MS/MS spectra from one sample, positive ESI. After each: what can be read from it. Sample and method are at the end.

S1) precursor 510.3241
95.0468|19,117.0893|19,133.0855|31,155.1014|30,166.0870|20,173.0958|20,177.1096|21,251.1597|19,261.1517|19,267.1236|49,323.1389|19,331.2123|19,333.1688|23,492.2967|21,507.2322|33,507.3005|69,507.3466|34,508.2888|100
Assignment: Unknown. RT 252 s.

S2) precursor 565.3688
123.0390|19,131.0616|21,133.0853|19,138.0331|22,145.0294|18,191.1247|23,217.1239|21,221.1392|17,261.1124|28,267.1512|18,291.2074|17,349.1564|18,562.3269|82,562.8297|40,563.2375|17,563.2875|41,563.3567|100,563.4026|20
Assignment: Unassigned. RT 255 s.

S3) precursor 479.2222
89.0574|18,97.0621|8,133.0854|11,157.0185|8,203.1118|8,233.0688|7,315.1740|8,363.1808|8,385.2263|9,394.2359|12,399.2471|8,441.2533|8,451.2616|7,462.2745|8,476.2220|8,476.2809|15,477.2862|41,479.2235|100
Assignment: Not annotated. RT 261 s.

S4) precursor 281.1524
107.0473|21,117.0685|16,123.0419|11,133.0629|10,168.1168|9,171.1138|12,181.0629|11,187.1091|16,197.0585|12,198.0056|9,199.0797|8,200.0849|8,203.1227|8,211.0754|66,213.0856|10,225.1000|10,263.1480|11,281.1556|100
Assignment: By mass alone: 117.0685 C9H9+. RT 262 s.

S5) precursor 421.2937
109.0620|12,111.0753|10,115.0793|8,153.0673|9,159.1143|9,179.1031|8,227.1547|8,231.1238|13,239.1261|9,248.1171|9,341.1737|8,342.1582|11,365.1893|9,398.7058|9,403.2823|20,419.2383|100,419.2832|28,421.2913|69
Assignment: Best ion formula, uncertain: C25H41O5+. This scan alone may not settle the call. RT 263 s.

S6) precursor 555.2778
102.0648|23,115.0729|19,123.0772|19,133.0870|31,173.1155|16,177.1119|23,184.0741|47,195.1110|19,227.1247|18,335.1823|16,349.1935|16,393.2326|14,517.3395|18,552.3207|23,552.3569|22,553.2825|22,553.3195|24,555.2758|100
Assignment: By mass alone: 102.0648 C3H8N3O+. RT 266 s.

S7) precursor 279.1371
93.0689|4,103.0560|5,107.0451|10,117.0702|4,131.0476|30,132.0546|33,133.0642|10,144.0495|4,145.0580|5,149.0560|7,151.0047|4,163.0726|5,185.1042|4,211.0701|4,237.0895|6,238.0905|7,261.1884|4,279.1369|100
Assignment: Best ion formula, uncertain: C19H19O2+. This scan alone may not settle the call. RT 266 s.

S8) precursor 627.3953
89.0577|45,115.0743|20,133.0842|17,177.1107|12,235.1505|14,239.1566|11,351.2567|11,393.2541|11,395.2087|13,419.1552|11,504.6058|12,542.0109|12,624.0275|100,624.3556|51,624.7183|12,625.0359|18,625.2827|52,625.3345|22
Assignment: Best ion formula, uncertain: C30H59O13+. Much of the strong signal is not assigned to this ion. RT 267 s.

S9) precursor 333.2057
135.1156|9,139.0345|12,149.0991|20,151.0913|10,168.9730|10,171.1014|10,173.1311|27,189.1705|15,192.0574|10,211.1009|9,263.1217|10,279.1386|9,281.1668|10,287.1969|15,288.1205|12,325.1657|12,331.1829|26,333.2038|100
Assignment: Ion formula C20H29O4+; adduct and structure open. RT 267 s.

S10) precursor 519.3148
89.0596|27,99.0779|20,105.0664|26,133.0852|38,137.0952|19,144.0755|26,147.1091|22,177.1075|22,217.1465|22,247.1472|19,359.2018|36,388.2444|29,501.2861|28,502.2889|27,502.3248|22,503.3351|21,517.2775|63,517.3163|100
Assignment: By mass alone: 144.0755 C5H10N3O2+, 137.0952 C9H13O+, 89.0596 C4H9O2+. RT 271 s.

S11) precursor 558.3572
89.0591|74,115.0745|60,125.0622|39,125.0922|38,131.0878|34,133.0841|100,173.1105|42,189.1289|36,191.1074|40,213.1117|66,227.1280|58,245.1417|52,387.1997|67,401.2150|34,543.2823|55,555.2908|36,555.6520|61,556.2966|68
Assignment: By mass alone: 115.0745 C6H11O2+, 89.0591 C4H9O2+. RT 273 s.

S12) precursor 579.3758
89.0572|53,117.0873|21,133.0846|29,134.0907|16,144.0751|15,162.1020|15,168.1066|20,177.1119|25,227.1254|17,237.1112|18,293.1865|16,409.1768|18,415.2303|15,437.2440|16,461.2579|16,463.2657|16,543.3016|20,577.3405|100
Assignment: By mass alone: 144.0751 C5H10N3O2+. RT 274 s.

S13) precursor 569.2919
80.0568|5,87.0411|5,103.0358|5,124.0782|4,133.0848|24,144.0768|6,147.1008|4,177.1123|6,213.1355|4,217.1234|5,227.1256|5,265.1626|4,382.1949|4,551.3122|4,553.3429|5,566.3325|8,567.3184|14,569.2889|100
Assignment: By mass alone: 147.1008 C7H15O3+. RT 278 s.

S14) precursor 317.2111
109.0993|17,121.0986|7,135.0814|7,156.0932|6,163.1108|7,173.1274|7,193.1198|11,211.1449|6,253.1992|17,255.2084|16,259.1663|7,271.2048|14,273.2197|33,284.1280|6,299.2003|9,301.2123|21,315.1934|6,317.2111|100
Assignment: Precursor loses CO2 to 273.2197, CH2O2 to 271.2048. By mass alone: 163.1108 C11H15O+. RT 279 s.

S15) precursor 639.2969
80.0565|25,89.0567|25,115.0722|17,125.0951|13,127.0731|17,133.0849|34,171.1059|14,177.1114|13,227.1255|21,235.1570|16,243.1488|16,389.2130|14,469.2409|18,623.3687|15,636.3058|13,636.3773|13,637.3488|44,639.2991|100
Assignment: By mass alone: 125.0951 C8H13O+. RT 279 s.

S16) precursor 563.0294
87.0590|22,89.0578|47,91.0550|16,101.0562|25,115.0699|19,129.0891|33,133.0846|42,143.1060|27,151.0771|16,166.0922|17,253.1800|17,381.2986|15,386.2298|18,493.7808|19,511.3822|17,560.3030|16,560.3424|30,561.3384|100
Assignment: By mass alone: 143.1060 C8H15O2+. RT 279 s.

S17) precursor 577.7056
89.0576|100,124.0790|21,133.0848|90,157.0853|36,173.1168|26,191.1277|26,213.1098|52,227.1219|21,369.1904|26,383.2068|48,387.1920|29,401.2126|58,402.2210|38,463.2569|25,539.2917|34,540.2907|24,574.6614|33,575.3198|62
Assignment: By mass alone: 157.0853 C8H13O3+. RT 281 s.

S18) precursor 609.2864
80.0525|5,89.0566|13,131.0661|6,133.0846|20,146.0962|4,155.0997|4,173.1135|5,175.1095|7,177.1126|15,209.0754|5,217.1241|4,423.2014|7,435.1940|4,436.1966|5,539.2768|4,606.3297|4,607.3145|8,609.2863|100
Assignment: No confident match or formula. RT 285 s.

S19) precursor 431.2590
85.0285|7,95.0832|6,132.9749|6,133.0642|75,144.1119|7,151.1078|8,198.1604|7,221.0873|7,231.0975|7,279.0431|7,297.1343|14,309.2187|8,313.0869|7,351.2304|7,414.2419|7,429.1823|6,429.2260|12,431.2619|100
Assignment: By mass alone: 144.1119 C6H14N3O+, 85.0285 C4H5O2+. RT 285 s.

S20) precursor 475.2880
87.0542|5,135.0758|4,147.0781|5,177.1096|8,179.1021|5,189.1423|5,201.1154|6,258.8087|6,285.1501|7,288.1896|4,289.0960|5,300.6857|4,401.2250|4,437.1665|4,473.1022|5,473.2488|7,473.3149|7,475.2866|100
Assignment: Ion formula C22H44NaO9+; adduct and structure open. This ion alone may not settle the call. RT 286 s.

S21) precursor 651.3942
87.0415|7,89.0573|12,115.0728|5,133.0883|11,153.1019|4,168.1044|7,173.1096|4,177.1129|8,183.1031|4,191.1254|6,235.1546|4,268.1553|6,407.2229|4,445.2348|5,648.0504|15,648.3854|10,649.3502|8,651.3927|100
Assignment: By mass alone: 153.1019 C8H13N2O+. RT 291 s.

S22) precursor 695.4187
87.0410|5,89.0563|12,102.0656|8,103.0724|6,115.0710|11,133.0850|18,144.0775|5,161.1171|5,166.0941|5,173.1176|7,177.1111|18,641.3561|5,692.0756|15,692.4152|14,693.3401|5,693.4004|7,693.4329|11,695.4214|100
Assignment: By mass alone: 102.0656 C3H8N3O+. RT 292 s.

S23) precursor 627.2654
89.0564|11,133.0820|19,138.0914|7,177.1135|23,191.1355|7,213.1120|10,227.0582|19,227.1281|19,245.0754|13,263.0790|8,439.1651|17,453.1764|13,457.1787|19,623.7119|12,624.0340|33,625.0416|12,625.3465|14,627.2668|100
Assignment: Not annotated. RT 293 s.

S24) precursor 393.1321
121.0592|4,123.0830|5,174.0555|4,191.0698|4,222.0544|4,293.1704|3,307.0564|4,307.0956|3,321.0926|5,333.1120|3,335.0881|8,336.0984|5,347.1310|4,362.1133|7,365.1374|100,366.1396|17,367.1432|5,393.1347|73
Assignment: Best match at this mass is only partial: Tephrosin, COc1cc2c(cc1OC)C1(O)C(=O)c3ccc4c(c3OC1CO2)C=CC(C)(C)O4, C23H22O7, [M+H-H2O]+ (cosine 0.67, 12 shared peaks). RT 294 s.

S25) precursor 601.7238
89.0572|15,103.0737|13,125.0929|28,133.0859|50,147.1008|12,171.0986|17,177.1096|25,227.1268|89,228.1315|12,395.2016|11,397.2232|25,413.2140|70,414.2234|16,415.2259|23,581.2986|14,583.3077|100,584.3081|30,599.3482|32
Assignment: By mass alone: 147.1008 C7H15O3+. RT 295 s.
